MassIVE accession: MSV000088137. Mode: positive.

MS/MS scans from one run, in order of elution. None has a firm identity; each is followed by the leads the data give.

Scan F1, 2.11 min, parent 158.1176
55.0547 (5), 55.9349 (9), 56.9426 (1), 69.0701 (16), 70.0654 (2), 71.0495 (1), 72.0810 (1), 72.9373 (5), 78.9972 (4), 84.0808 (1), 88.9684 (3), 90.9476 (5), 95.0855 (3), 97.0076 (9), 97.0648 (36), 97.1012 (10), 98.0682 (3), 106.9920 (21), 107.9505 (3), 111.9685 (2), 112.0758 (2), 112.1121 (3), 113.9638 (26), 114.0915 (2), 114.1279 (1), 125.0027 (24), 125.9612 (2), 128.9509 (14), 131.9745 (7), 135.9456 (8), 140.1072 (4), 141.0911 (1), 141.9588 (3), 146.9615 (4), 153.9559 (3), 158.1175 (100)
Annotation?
Losses from the precursor: H2O to 140.1072. Assigned ions: 140.1072 C8H14NO+, 112.1121 C7H14N+, 97.1012 C7H13+, 97.0648 C6H9O+, 69.0701 C5H9+, 55.0547 C4H7+. Ion C8H16NO2+, likely [M+H]+ of C8H15NO2; structure open.

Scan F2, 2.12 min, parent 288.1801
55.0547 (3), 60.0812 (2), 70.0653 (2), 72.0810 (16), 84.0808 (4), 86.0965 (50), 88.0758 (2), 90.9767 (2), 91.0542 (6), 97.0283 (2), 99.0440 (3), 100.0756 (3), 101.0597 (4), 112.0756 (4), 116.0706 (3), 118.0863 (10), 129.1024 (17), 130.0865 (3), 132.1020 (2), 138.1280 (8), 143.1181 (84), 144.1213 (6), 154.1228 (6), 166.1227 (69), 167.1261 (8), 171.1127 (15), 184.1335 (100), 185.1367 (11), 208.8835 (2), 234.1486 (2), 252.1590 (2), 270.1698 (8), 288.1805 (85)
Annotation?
Small ions: 166.1227 C10H16NO+, 143.1181 C7H15N2O+, 129.1024 C6H13N2O+, 86.0965 C5H12N+, 72.0810 C4H10N+. Commonly read as 86.0965 (leucine or isoleucine immonium), though other structures fit. No confident formula. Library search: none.

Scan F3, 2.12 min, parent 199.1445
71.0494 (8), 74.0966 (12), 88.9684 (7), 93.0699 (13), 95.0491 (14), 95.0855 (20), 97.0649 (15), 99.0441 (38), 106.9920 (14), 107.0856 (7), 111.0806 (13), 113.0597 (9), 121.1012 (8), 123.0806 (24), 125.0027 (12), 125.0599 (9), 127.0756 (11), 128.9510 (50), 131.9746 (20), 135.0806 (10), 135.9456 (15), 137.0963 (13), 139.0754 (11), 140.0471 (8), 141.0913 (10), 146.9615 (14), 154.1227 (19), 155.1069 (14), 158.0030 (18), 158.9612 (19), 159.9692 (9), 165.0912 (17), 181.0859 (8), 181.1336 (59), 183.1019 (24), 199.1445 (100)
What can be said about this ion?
Losses from the precursor: H2O to 181.1336, CH3NO to 154.1227. Tentative composition C10H19N2O2+. Another ion of the same compound would help confirm this.
